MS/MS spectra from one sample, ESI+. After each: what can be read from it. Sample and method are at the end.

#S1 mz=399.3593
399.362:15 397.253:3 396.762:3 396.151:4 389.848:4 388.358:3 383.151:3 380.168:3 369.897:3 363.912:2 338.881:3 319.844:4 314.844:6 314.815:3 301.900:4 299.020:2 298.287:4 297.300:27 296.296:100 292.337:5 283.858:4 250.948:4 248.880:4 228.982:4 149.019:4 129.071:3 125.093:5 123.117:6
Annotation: Likely pendecamaine, CCCCCCCCCCCCCCCC(=O)NCCC[N+](C)(C)CC(=O)[O-] or a close isomer (C23H46N2O3, [M+H]+). A better scan would help confirm this. RT 5.9 min.
Structure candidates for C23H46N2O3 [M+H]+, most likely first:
  76% pendecamaine, CCCCCCCCCCCCCCCC(=O)NCCC[N+](C)(C)CC(=O)[O-]
  24% not listed
Peak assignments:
  123.117 = C9H15+
  296.296 = C19H38NO+ (loss of C4H9NO2)
  399.362 = C23H47N2O3+ (precursor)

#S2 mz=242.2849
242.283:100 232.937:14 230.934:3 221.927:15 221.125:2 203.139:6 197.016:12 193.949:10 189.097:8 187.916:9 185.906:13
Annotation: Tentative composition C16H36N+. RT 5.9 min.

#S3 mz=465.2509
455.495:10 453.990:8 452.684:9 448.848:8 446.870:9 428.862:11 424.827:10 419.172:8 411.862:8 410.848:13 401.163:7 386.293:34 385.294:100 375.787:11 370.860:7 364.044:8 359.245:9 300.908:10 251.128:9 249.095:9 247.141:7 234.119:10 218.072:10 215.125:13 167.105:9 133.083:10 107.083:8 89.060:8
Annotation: Tentatively CCCCCCCCCCCCOCCOCCOCCOCCOS(=O)(=O)O or a related isomer (C20H42O8S, [M+Na]+). A better scan would help confirm this. RT 6.3 min.
Structure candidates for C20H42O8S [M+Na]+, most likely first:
  59% CCCCCCCCCCCCOCCOCCOCCOCCOS(=O)(=O)O
  41% not listed
Peak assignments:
  89.060 = C4H9O2+
  215.125 = C9H20NaO4+
  359.245 = C19H35O6+ (loss of CH7NaO2S)
  385.294 = C20H42NaO5+ (loss of SO3)

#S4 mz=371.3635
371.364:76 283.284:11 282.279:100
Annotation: Tentative formulas, best first: C22H47N2O2+ (score 0.29, explains 48%). RT 6.1 min.

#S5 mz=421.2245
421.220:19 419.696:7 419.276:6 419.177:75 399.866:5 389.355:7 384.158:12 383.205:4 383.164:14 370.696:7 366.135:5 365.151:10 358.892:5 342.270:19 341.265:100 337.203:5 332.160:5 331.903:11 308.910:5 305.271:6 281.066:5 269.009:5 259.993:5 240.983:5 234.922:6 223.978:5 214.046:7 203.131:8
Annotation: Composition C18H38NaO7S+; not identified further. A better scan would help confirm this. RT 6.2 min.

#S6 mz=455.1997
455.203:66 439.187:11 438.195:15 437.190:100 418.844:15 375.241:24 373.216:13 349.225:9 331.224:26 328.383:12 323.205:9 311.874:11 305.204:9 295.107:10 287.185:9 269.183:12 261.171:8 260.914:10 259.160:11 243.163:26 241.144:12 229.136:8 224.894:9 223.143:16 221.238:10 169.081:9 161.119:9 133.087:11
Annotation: Tentative formulas, best first: C25H31N2O4S+ (score 0.18, explains 75%). Losses from the precursor: H2O to 437.190. RT 6.2 min.

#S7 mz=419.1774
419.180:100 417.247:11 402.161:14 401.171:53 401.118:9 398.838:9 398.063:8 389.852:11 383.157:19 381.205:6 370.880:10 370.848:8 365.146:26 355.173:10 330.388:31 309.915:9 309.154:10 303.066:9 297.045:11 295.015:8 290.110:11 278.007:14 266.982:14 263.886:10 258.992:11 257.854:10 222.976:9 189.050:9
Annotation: Losses from the precursor: 2 H2O to 383.157, 3 H2O to 365.146. RT 6.3 min.

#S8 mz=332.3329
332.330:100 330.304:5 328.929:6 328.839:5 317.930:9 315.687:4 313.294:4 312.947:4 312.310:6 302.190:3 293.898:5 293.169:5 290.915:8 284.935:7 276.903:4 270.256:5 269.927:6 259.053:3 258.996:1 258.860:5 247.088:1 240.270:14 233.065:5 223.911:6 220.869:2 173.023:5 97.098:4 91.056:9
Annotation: Likely Benzyl-dimethyl-tetradecylammonium, CCCCCCCCCCCCCC[N+](C)(C)Cc1ccccc1 or a close isomer (C23H42N, [M]+). RT 6.3 min.

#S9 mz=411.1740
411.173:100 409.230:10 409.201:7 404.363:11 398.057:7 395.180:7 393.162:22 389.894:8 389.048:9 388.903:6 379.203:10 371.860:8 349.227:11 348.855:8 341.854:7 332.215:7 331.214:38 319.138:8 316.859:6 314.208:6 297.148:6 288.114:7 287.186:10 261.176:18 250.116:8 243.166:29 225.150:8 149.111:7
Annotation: Tentative formulas, best first: C23H27N2O3S+ (score 0.28, explains 58%). Losses from the precursor: H2O to 393.162. RT 6.0 min.

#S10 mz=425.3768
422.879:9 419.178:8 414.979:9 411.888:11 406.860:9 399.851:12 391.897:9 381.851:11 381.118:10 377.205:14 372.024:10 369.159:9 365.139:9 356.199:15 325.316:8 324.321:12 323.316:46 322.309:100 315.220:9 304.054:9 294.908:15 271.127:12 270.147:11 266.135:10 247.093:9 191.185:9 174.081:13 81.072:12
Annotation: Tentative composition C25H49N2O3+. A better scan would help confirm this. RT 6.1 min.
Structure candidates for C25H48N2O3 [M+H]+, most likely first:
  35% CCCCCCCCC=CCCCCCCCC(=O)NCCC[N+](C)(C)CC(=O)[O-]
  65% not listed
Peak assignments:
  81.072 = C6H9+
  322.309 = C21H40NO+ (loss of C4H9NO2)

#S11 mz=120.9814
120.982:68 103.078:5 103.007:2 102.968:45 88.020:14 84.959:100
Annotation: Reads as inorganic or metal-containing ion. A better scan would help confirm this. RT 6.3 min.

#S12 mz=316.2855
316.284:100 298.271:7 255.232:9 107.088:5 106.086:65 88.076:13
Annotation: Likely N,N-bis(2-hydroxyethyl)tetradecanamide, CCCCCCCCCCCCCC(=O)N(CCO)CCO or a close isomer (C18H37NO3, [M+H]+). Class: Fatty Acyls. RT 5.9 min.
Structure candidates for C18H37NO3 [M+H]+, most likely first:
  72% N,N-bis(2-hydroxyethyl)tetradecanamide, CCCCCCCCCCCCCC(=O)N(CCO)CCO
  28% not listed
Peak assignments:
  88.076 = C4H10NO+
  106.086 = C4H12NO2+
  255.232 = C16H31O2+ (loss of C2H7NO)
  298.271 = C18H36NO2+ (loss of H2O)
  316.284 = C18H38NO3+ (precursor)

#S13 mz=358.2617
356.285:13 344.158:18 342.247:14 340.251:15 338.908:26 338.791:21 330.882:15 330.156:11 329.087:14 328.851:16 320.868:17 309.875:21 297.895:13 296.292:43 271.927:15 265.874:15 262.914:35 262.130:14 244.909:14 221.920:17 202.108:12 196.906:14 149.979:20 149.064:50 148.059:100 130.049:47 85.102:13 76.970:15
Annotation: Composition C19H36NO5+; not identified further. A better scan would help confirm this. Much of the strong signal is not assigned to this ion. RT 5.9 min.

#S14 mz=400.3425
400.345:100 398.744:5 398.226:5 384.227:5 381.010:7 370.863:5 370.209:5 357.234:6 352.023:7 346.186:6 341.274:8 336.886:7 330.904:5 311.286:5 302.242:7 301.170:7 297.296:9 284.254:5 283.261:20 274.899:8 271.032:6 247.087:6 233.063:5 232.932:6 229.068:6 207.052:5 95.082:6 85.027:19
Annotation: Tentative composition C23H46NO4+. RT 6.1 min.

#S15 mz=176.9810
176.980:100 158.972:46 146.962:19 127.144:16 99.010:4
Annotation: Tentative composition C6H2NaO5+. This ion alone may not settle the call. RT 5.6 min.

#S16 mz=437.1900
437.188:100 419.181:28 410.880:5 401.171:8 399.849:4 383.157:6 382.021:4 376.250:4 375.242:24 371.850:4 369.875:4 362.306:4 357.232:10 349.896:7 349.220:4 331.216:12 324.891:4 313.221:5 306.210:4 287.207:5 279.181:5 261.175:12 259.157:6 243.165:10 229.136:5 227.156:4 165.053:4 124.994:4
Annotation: Losses from the precursor: H2O to 419.181, 2 H2O to 401.171, 3 H2O to 383.157, SO3 to 357.232. RT 6.1 min.

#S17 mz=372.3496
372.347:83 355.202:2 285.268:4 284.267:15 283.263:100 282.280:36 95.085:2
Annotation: Tentatively 2-hexadecanoyloxyethyl-(2-hydroxyethyl)-dimethylazanium, CCCCCCCCCCCCCCCC(=O)OCC[N+](C)(C)CCO or a related isomer (C22H46NO3, [M]+). Class: Organonitrogen compounds. RT 6.1 min.
Structure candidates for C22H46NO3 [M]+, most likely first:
  60% 2-hexadecanoyloxyethyl-(2-hydroxyethyl)-dimethylazanium, CCCCCCCCCCCCCCCC(=O)OCC[N+](C)(C)CCO
  40% not listed
Peak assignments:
  282.280 = C18H36NO+ (loss of C4H10O2)
  283.263 = C18H35O2+ (loss of C4H11NO)
  372.347 = C22H46NO3+ (precursor)

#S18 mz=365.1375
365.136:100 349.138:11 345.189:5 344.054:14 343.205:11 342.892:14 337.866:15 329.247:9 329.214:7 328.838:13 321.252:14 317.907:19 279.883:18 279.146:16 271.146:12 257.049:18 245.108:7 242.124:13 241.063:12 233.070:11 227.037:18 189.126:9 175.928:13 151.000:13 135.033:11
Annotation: Tentative composition C20H22NaO5+. This ion alone may not settle the call. Much of the strong signal is not assigned to this ion. RT 5.9 min.

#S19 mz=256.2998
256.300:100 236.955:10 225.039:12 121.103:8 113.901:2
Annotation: Tentative composition C17H38N+. RT 6.2 min.

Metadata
Organism: Homo sapiens
Acquired on: maXis
Material: facial skin swab
Clinical group: healthy
Method: C18 reverse phase, ESI positive, maXis
Extract: ethanol-water 1:1
Project: Shiseido skin samples
Accession: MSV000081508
